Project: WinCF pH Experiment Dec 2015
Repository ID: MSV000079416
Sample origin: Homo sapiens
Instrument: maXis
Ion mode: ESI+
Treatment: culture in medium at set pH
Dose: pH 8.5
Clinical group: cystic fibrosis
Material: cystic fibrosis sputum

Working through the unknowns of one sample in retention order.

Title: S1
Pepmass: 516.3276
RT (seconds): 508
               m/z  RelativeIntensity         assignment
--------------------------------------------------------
          132.1027                 19
          149.0964                 14         C10H13O+
          175.1086                 14       C10H16NaO+
          202.1212                 34        C13H16NO+
          228.0874                 15       C10H14NO5+
          231.1188                 19       C9H20NaO5+
          247.1247                 15
          248.1255                 51
          249.1322                 21        C11H21O6+
          254.2543                 14
          264.2632                 18
          266.1386                 23       C14H20NO4+
          267.1430                 20
          334.2861                 17       C22H38O2+•
          344.1818                 33     C18H27NNaO4+
          345.2085                 16
          404.2051                 50     C20H31NNaO6+
          405.2088                 21
          456.3071                 60 C26H43NNaO4+ (loss of C2H4O2)
          457.3094                 30
          491.3562                 15
          516.3282                100        precursor
Interpretation: Likely formula C28H47NO6 ([M+Na]+, ion C28H47NNaO6+). A better scan would help confirm this. Estimated probability 0.84.

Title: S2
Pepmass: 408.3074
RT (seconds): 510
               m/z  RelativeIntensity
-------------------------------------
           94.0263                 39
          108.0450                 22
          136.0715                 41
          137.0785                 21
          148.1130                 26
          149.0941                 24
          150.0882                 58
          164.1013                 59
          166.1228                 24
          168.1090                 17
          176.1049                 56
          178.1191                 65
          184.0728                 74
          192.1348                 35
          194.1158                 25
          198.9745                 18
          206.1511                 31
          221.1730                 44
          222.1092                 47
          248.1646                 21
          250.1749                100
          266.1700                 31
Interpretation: By mass alone: 166.1228 C10H16NO+, 108.0450 C6H6NO+. No formula scored well. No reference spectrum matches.

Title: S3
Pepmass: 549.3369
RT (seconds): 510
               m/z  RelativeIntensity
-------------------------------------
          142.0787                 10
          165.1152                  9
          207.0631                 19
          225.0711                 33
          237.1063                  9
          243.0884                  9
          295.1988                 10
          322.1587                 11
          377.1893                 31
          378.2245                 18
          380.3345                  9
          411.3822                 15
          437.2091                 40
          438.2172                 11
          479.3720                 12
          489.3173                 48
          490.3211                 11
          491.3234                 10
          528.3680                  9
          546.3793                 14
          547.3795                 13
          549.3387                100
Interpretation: Tentative composition C29H50NaO8+.

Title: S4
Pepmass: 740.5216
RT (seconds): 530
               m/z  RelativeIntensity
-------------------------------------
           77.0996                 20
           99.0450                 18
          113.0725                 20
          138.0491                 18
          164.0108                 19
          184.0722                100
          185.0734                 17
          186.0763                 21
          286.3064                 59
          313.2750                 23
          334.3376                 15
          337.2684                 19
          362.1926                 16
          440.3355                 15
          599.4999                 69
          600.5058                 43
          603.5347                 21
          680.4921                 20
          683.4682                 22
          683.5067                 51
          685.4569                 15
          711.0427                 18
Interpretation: Tentative composition C41H75NO8P+.

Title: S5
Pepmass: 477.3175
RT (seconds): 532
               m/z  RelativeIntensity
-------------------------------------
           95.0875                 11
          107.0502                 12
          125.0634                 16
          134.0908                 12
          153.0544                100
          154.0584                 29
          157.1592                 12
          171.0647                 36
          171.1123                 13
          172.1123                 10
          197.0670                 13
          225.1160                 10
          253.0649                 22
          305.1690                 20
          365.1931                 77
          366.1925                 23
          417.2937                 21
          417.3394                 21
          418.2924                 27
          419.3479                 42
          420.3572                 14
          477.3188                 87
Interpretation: Tentative composition C28H45O6+.

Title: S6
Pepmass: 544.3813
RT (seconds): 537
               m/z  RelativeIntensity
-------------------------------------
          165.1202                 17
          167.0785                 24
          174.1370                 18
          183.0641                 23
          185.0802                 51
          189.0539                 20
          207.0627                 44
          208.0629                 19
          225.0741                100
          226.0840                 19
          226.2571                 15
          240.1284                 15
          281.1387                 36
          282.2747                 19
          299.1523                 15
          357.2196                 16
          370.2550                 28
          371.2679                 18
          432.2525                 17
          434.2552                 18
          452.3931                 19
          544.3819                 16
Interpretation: Tentative composition C29H54NO8+.

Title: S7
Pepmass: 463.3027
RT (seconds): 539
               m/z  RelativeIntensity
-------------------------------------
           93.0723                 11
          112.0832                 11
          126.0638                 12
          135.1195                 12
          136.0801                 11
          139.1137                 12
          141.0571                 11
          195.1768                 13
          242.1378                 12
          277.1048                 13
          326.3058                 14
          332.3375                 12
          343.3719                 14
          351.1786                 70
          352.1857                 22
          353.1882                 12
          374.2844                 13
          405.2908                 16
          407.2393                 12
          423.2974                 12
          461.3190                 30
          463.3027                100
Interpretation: Tentative composition C27H43O6+. A better scan would help confirm this. Much of the strong signal is not assigned to this ion.

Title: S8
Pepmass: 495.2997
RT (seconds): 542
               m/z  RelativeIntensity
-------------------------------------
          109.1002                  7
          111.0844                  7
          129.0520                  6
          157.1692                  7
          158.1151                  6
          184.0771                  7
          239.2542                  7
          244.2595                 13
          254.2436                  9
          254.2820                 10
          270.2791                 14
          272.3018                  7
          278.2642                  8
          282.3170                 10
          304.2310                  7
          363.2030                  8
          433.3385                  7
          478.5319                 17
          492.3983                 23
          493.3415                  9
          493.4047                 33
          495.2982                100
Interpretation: By mass alone: 157.1692 C9H21N2+, 109.1002 C8H13+. No formula scored well. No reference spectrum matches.

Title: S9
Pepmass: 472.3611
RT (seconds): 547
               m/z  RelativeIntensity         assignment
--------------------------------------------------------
           99.0489                  9
          107.0503                 12
          109.1020                  9
          125.0614                 21
          153.0542                100          C8H9O3+
          154.0570                 14
          155.0670                  9
          169.0903                  8
          171.0642                 38         C8H11O4+
          171.0959                  9
          172.0670                 11
          184.0752                  8        C12H10NO+
          226.2520                 13         C15H32N+
          244.2634                 20        C15H34NO+
          301.1360                 14
          361.1901                 30
          362.1943                 10
          362.2296                  9
          413.2662                  9
          417.2604                 13
          452.4132                  8
          469.5151                 10
Interpretation: Tentative composition C26H50NO6+. Estimated probability 0.63.
Structure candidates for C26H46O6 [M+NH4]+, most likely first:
  CCCCCCCCCCCCCCCCCC(=O)OC1C=C(C(=O)OC)CC(O)C1O 9%
  CCCCCCCCCCCCCCCCCC(=O)OC1CC(C(=O)OC)=CC(O)C1O 3%
  CCCCCCCCCCCCCCCCCC(=O)OC1COC2C1OCC21OCCO1 3%
  none of these 85%

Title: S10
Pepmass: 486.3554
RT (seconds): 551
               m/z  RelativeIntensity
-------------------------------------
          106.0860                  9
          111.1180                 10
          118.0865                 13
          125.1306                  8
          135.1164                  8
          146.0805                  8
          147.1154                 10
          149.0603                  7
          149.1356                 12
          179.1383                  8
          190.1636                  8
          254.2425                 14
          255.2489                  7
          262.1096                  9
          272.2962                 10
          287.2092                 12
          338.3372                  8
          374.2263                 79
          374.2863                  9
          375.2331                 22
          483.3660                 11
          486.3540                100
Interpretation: By mass alone: 146.0805 C6H12NO3+, 135.1164 C10H15+, 118.0865 C5H12NO2+, 106.0860 C4H12NO2+. No formula scored well. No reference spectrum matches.

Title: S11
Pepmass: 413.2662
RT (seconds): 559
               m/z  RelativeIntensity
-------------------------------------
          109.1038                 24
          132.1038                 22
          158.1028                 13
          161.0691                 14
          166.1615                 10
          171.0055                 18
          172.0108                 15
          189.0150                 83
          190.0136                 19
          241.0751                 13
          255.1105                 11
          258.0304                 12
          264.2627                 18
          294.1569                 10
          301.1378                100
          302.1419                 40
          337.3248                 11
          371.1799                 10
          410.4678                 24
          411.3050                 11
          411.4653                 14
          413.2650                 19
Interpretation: Tentatively Diisooctyl phthalate, CC(C)CCCCCOC(=O)c1ccccc1C(=O)OCCCCCC(C)C or a related isomer (C24H38O4, [M+Na]+). Much of the strong signal is not assigned to this ion.

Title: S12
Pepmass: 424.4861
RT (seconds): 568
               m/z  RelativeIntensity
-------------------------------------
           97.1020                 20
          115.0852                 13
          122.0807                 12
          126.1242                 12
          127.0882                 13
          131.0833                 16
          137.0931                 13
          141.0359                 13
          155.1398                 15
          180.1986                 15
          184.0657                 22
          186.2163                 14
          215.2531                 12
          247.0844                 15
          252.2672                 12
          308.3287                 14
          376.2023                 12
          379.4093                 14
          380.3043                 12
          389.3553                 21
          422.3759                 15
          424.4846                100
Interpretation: Tentative composition C29H62N+. A better scan would help confirm this. Much of the strong signal is not assigned to this ion.

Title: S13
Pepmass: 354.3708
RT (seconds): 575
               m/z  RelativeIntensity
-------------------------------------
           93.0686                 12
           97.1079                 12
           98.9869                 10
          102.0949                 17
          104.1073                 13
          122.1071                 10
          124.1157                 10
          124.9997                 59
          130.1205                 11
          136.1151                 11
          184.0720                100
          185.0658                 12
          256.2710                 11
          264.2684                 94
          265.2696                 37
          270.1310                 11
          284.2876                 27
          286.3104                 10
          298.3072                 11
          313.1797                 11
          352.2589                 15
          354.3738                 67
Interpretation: Neutral losses: C5H8 to 286.3104. By mass alone: 104.1073 C5H14NO+. No formula scored well. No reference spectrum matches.

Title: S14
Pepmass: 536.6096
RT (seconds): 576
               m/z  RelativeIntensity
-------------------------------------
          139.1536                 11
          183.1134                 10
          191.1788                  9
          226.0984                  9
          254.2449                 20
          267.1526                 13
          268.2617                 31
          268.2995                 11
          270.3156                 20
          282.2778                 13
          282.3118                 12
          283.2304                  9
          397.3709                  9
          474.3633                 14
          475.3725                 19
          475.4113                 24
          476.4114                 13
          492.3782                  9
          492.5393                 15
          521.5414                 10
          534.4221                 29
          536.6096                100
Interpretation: Tentative composition C37H78N+.

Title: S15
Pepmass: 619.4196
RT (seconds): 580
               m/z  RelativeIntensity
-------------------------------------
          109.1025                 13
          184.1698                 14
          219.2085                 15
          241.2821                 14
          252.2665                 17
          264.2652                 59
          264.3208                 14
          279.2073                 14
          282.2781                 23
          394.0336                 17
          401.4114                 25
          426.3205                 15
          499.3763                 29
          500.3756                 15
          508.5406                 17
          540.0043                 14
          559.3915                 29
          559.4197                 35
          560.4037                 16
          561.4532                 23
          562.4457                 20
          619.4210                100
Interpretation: No formula scored well. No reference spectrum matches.

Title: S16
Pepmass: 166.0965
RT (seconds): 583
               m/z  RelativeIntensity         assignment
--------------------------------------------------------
           96.0608                  9
           97.0765                  7 C5H9N2+ (loss of C3H3NO)
          106.0654                 10 C7H8N+ (loss of CH4N2O)
          107.0626                 20
          108.0667                  8
          111.0964                  8
          122.0960                 12
          123.0931                  9
          124.0861                100 C6H10N3+ (loss of C2H2O)
          125.0954                 24
          126.0737                 10
          126.0929                 11
          136.0896                 19
          150.0520                  4
          150.1016                  8
Interpretation: Likely formula C8H11N3O ([M+H]+, ion C8H12N3O+). A better scan would help confirm this. Estimated probability 0.92.

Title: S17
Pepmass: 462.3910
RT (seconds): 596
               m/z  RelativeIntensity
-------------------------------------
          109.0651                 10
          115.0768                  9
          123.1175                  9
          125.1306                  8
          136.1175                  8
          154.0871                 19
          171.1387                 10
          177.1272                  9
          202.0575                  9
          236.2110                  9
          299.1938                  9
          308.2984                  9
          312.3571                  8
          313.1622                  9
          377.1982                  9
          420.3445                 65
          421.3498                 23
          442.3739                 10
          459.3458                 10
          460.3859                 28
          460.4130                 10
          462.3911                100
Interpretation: Neutral losses: C3H6 to 420.3445. By mass alone: 123.1175 C9H15+, 109.0651 C7H9O+. No formula scored well. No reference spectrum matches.

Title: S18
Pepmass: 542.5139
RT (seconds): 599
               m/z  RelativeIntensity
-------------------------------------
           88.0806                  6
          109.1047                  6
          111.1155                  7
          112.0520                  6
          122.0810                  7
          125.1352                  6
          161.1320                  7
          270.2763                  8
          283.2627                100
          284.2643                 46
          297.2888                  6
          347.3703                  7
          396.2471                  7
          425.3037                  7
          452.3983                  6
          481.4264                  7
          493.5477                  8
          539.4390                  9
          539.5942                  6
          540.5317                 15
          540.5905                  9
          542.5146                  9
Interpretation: By mass alone: 161.1320 C12H17+, 122.0810 C4H12NO3+, 111.1155 C8H15+. No formula scored well. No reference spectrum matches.

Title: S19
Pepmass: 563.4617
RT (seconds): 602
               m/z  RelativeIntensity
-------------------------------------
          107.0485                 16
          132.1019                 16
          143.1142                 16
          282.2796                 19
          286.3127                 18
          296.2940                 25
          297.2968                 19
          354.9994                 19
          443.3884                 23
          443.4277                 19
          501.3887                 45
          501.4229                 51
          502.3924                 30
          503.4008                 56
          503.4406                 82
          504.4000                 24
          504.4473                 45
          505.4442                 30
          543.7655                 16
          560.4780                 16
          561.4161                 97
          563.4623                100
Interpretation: Neutral losses: C2H4O2 to 503.4406. By mass alone: 132.1019 C6H14NO2+. No formula scored well. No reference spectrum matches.

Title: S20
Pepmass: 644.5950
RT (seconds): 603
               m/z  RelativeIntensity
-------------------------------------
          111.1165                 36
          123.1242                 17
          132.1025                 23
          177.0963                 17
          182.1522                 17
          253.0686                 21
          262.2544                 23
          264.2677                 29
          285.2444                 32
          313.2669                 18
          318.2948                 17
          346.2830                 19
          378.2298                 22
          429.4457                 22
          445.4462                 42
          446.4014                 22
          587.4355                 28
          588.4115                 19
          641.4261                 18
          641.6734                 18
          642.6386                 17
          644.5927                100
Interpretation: Tentative composition C40H79NNaO3+. This ion alone may not settle the call.

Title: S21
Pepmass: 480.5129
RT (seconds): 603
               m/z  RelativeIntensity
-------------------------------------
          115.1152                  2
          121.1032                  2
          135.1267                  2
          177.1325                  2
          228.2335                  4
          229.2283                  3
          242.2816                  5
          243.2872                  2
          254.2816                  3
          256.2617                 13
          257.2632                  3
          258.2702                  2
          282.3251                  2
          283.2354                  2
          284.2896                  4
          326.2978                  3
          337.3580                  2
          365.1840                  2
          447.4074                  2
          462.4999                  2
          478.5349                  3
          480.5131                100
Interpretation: Tentative composition C32H66NO+.

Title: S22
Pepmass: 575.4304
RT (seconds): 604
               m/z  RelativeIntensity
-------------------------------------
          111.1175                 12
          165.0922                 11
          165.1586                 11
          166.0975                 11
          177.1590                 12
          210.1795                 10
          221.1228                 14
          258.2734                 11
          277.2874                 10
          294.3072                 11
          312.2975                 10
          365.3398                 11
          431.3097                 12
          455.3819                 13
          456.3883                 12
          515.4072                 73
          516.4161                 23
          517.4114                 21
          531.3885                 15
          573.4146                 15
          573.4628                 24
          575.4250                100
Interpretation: By mass alone: 111.1175 C8H15+. No formula scored well. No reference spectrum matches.
